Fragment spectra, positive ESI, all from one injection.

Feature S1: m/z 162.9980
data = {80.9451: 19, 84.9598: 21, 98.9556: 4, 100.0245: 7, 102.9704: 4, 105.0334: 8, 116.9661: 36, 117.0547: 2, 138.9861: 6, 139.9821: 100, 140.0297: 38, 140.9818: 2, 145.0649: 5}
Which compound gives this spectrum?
Likely inorganic or metal-containing ion. Retention time: 244 s.

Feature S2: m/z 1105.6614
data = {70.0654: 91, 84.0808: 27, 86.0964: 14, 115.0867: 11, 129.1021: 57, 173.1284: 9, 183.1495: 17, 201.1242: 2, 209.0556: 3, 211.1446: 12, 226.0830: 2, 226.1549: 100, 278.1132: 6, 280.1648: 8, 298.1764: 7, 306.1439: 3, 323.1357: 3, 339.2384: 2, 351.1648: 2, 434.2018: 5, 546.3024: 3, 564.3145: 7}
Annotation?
Best ion formula, uncertain: C52H89N12O14+. Retention time: 236 s.
Peaks:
- 280.1648 C14H22N3O3+
- 278.1132 C13H16N3O4+
- 226.1549 C11H20N3O2+
- 211.1446 C11H19N2O2+
- 183.1495 C10H19N2O+
- 173.1284 C8H17N2O2+
- 129.1021 C6H13N2O+
- 115.0867 C5H11N2O+
- 86.0964 C5H12N+
- 84.0808 C5H10N+
- 70.0654 C4H8N+

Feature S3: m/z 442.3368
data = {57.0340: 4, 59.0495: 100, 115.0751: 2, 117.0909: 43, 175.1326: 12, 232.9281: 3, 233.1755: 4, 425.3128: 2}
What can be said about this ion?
[M+NH4]+ of C21H44O8, probably PPG (7), CC(O)COC(C)COC(C)COC(C)COC(C)COC(C)COC(C)CO. Likely class: Organooxygen compounds. Retention time: 253 s.
Chance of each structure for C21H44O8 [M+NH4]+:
- PPG (7), CC(O)COC(C)COC(C)COC(C)COC(C)COC(C)COC(C)CO 86%
- CC(O)COCC(C)OCC(C)OCC(C)OCC(C)OCC(C)OCC(C)O 3%
- something else 11%
Peaks:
- 233.1755 C12H25O4+
- 175.1326 C9H19O3+
- 117.0909 C6H13O2+
- 59.0495 C3H7O+
- 57.0340 C3H5O+

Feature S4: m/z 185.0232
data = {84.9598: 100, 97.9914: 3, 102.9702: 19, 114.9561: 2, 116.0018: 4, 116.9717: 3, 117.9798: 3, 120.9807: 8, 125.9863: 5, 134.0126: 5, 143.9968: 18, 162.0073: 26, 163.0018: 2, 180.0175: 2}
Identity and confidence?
Reads as calcium adduct ion (CaC5H9N2O3+). Retention time: 253 s.

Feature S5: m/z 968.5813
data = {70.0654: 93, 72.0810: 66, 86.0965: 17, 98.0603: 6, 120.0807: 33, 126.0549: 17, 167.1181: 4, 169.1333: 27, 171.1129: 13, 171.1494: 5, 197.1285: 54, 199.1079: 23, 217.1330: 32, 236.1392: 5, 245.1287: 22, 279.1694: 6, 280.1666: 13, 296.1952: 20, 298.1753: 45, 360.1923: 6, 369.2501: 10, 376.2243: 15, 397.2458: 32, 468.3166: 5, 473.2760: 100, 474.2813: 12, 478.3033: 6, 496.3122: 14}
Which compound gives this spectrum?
Tentatively CC(C)CC(NC(=O)C(Cc1ccccc1)NC(=O)C1CCCN1C(=O)C1CCCN1C(=O)C(NC(=O)C(NC(=O)C(NC(=O)C1CCCN1C(=O)C(N)C(C)O)C(C)C)C(C)C)C(C)C)C(=O)O or a related isomer (C49H77N9O11, [M+H]+). Likely class: Polypeptides. Retention time: 243 s.
Chance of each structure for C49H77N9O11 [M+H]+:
- CC(C)CC(NC(=O)C(Cc1ccccc1)NC(=O)C1CCCN1C(=O)C1CCCN1C(=O)C(NC(=O)C(NC(=O)C(NC(=O)C1CCCN1C(=O)C(N)C(C)O)C(C)C)C(C)C)C(C)C)C(=O)O 29%
- something else 71%
Peaks:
- 298.1753 C14H24N3O4+
- 296.1952 C11H22N9O+
- 279.1694 C15H23N2O3+
- 245.1287 C14H17N2O2+
- 236.1392 C12H18N3O2+
- 217.1330 C13H17N2O+
- 199.1079 C9H15N2O3+
- 197.1285 C10H17N2O2+
- 171.1494 C9H19N2O+
- 171.1129 C8H15N2O2+
- 169.1333 C9H17N2O+
- 126.0549 C6H8NO2+
- 120.0807 C8H10N+
- 98.0603 C5H8NO+
- 86.0965 C5H12N+
- 72.0810 C4H10N+
- 70.0654 C4H8N+

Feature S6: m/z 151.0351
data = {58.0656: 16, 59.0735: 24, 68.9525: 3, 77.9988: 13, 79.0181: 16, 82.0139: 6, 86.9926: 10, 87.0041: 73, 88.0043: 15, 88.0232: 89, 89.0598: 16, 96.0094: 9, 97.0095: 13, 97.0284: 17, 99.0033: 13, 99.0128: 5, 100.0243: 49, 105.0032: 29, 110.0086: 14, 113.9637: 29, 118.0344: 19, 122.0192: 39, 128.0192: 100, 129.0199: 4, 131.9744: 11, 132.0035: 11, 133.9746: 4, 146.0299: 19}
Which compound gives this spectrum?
Reads as magnesium adduct ion (MgC5H7N2O2+). Retention time: 245 s.

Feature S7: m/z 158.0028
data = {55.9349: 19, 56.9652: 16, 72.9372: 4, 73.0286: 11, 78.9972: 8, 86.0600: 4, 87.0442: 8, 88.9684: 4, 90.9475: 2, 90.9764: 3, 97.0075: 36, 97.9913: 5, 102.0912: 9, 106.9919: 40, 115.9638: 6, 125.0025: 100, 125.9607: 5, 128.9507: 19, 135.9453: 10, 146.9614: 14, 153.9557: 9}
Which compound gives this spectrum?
No confident match or formula. Retention time: 238 s.

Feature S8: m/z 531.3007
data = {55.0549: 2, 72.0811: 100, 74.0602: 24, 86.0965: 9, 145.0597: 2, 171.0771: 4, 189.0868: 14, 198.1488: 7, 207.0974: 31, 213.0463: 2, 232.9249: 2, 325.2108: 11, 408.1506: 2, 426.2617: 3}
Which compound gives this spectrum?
Small ions: 86.0965 C5H12N+, 74.0602 C3H8NO+, 72.0811 C4H10N+. Retention time: 253 s.

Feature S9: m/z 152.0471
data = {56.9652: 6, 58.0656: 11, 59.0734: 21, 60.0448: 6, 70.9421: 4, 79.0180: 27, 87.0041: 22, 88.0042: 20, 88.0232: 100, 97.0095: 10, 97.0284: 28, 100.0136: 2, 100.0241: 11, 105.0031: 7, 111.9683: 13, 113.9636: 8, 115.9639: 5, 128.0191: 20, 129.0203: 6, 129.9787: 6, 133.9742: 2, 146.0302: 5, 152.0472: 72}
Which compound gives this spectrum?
Small ions: 97.0284 C5H5O2+, 79.0180 C5H3O+, 60.0448 C2H6NO+, 58.0656 C3H8N+. Retention time: 255 s.

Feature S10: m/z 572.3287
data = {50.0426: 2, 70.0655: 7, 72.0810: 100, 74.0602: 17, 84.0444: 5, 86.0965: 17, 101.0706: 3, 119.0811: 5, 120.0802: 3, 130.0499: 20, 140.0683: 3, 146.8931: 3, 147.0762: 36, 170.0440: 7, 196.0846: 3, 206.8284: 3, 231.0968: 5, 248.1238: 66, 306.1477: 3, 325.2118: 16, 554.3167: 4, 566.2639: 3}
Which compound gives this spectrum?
Small ions: 147.0762 C5H11N2O3+, 130.0499 C5H8NO3+, 86.0965 C5H12N+, 74.0602 C3H8NO+, 72.0810 C4H10N+, 70.0655 C4H8N+. Formula candidates: C26H46N5O9+ (score 0.35, explains 89%). Retention time: 247 s.

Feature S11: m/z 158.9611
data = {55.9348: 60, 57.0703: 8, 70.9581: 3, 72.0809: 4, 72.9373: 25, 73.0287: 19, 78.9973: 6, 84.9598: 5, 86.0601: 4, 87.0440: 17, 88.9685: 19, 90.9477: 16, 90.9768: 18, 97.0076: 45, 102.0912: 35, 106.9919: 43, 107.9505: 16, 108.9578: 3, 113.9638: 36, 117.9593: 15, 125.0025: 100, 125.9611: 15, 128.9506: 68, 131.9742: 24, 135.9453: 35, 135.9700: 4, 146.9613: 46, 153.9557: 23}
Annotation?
Likely inorganic or metal-containing ion. Retention time: 255 s.

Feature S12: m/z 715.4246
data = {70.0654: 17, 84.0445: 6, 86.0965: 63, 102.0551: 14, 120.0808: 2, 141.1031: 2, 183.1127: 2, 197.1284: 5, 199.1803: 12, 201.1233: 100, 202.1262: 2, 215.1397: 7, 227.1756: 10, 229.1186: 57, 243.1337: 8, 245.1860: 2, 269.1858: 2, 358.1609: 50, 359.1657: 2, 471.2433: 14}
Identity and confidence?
Small ions: 102.0551 C4H8NO2+, 86.0965 C5H12N+, 84.0445 C4H6NO+, 70.0654 C4H8N+. Retention time: 235 s.

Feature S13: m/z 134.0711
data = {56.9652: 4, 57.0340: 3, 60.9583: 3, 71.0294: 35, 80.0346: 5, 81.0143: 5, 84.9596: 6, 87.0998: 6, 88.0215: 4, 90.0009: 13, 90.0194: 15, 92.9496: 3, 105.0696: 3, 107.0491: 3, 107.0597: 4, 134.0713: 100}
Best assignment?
Best ion formula, uncertain: C7H8N3+. The call may need more than this one scan. Retention time: 254 s.

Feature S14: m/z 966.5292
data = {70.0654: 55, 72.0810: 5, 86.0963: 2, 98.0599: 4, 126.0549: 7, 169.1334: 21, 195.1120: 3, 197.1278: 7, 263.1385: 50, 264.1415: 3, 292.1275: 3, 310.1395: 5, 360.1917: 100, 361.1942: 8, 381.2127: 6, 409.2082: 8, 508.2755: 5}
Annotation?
C48H72N9O12+; most likely C48H71N9O12 as [M+H]+. No structure assigned. Retention time: 234 s.
Peaks:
- 310.1395 C14H20N3O5+
- 263.1385 C14H19N2O3+
- 197.1278 C10H17N2O2+
- 169.1334 C9H17N2O+
- 126.0549 C6H8NO2+
- 72.0810 C4H10N+
- 70.0654 C4H8N+

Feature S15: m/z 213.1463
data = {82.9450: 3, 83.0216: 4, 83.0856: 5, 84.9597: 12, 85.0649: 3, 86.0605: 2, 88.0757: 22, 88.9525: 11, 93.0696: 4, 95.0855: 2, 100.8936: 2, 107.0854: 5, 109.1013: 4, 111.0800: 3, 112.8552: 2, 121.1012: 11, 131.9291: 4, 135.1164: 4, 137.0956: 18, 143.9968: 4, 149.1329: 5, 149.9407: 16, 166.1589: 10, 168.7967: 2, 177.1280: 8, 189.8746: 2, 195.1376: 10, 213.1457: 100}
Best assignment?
Small ions: 135.1164 C10H15+, 93.0696 C7H9+. Retention time: 235 s.

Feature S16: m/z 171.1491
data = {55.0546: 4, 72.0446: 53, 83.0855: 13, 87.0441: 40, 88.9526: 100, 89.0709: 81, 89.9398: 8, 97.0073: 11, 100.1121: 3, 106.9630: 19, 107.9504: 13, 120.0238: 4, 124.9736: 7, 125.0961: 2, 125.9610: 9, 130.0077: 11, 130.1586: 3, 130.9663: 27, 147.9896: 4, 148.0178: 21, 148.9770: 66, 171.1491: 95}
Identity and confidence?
C9H19N2O+; most likely C9H18N2O as [M+H]+. No structure assigned. Much of the strong signal is not assigned to this ion. Retention time: 253 s.

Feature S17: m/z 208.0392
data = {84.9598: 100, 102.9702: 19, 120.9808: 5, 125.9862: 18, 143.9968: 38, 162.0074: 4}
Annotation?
Reads as calcium adduct ion (CaC7H10N3O2+). Retention time: 237 s.

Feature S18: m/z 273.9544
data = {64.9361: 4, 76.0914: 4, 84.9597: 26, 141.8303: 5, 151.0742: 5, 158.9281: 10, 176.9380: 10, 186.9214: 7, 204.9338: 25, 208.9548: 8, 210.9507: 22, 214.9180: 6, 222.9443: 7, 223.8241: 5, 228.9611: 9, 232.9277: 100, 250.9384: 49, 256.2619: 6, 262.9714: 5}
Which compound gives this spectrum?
Likely inorganic or metal-containing ion. Retention time: 252 s.

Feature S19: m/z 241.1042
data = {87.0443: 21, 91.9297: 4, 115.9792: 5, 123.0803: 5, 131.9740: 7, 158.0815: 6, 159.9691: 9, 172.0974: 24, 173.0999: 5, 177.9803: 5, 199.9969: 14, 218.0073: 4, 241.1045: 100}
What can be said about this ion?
Small ions: 172.0974 C8H14NO3+, 87.0443 C4H7O2+. Retention time: 250 s.

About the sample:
Source given for the study: food metagenome
Acquired on: maXis
Sample: material: not entered; method: C18 reverse phase UHPLC, ESI positive, Bruker maXis impact HD
Dataset: GFOP - Food - Beverage - Data set 1
Tags: GFOP, Food, Beverage, FoodOmics, untargeted metabolomics
Accession: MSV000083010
